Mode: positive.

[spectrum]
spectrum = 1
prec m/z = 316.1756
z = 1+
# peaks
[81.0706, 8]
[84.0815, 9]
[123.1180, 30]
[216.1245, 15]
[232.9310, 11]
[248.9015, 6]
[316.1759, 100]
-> Best ion formula, uncertain: C15H26NO6+. This scan alone may not settle the call. Eluted at 89 s.

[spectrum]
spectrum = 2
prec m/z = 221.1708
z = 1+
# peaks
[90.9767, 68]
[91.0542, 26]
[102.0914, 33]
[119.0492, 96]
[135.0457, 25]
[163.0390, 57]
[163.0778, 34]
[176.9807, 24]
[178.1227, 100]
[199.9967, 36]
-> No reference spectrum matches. No formula scored well. Eluted at 100 s.

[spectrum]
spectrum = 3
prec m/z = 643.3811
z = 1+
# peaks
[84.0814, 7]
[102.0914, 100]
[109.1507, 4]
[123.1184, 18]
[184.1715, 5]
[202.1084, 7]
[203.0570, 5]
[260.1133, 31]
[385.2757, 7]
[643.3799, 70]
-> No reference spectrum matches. No formula scored well. Eluted at 120 s.

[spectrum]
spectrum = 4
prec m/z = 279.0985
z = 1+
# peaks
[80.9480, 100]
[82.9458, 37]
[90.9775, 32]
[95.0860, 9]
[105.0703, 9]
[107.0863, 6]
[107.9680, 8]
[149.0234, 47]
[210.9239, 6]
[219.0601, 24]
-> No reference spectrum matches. No formula scored well. Eluted at 294 s.

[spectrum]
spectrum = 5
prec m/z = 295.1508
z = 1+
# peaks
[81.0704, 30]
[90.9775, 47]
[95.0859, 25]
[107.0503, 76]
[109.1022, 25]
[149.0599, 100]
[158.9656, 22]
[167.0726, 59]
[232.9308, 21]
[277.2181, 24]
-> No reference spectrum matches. No formula scored well. Eluted at 302 s.

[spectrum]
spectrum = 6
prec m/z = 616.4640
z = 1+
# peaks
[84.8795, 5]
[85.1019, 10] (C6H13+)
[87.0446, 12] (C4H7O2+)
[89.0598, 100] (C4H9O2+)
[133.0858, 52] (C6H13O3+)
[162.0776, 10]
[177.1133, 16]
[275.8468, 7]
[297.2125, 7]
-> Tentatively CCCCCCCCCCOCCOCCOCCOCCOCCOCCOCCOCCOCCOCCO or a related isomer (C30H62O11, [M+NH4]+). Estimated probability 0.60. Eluted at 310 s.
Structure candidates for C30H62O11 [M+NH4]+, most likely first: 60% CCCCCCCCCCOCCOCCOCCOCCOCCOCCOCCOCCOCCOCCO | 40% something else

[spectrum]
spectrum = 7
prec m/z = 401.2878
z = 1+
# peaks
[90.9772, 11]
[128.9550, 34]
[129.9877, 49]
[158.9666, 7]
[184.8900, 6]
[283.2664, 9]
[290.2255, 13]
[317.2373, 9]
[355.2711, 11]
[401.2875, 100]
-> Composition C20H42NaO6+; not identified further. Another ion of the same compound would help confirm this. Eluted at 313 s.

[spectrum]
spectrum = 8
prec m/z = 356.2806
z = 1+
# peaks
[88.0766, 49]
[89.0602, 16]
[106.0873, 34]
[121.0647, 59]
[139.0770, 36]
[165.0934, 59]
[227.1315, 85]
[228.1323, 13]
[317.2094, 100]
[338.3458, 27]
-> Composition C20H38NO4+; not identified further. Eluted at 316 s.

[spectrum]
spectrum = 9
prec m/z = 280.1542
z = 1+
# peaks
[83.0864, 4] (C6H11+)
[95.0864, 5] (C7H11+)
[109.1019, 4]
[149.0234, 100] (C8H5O3+)
[150.0267, 20]
[168.0292, 71] (C7H6NO4+)
[169.0349, 5]
[224.0921, 38] (C11H14NO4+ (loss of C4H8))
[225.0987, 6]
[280.1541, 39] (C15H22NO4+ (precursor))
-> Best ion formula, uncertain: C15H22NO4+. Estimated probability 0.58. Eluted at 320 s.

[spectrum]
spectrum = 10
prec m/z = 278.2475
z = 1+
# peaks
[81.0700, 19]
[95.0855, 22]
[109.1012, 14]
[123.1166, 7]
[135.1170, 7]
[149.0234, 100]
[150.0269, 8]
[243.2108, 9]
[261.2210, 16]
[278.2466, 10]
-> Best ion formula, uncertain: C18H32NO+. Some main peaks are unassigned, so the spectrum may be mixed. Eluted at 324 s.

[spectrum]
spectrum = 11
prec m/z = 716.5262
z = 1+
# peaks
[80.0547, 16]
[81.0702, 39] (C6H9+)
[83.0859, 18] (C6H11+)
[95.0856, 38] (C7H11+)
[102.0676, 24]
[109.1012, 18] (C8H13+)
[117.0911, 19] (C6H13O2+)
[146.0957, 17] (C10H12N+)
[575.5037, 100] (C37H67O4+)
[576.5082, 47]
-> Best ion formula, uncertain: C39H75NO8P+. This scan alone may not settle the call. Estimated probability 0.86. Eluted at 329 s.

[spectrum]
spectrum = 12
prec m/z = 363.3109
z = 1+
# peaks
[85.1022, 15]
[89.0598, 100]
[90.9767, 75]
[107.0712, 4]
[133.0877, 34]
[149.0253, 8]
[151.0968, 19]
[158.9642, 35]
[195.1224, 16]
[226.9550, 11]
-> Composition C20H43O5+; not identified further. This scan alone may not settle the call. Eluted at 331 s.

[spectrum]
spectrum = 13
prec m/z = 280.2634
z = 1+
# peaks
[81.0701, 74] (C6H9+)
[83.0857, 58] (C6H11+)
[95.0856, 100] (C7H11+)
[97.1013, 44] (C7H13+)
[109.1012, 68] (C8H13+)
[121.1013, 31] (C9H13+)
[123.1182, 38]
[245.2266, 64] (C18H29+ (loss of H2O + NH3))
[263.2367, 72] (C18H31O+ (loss of NH3))
[280.2632, 63] (C18H34NO+ (precursor))
-> Likely the lipid FA 18:2 amide (C18H33NO, [M+H]+). Estimated probability 0.79. Eluted at 333 s.

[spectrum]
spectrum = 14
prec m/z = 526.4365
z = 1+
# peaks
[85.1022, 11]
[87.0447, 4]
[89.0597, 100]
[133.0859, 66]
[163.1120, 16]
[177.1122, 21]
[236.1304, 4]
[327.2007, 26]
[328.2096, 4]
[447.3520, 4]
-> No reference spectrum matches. No formula scored well. Eluted at 335 s.

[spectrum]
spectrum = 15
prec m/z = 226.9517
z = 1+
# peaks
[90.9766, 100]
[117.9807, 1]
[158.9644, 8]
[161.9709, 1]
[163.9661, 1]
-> Probably not a sample metabolite as such: salt cluster ion, C3HO4F3Na3+. Estimated probability 0.97. Eluted at 409 s.

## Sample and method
Organism: Zea mays with Bacillus subtilis
Instrument: Q-Exactive
Preparation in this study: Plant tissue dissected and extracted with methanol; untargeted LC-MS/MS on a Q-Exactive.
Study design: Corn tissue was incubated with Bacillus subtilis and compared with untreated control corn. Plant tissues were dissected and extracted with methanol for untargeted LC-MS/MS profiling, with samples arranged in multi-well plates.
Material: corn plant tissue
Treatment: Bacillus subtilis inoculation
Extract: methanol
Dataset: Corn-Bacillus Interaction V
Repository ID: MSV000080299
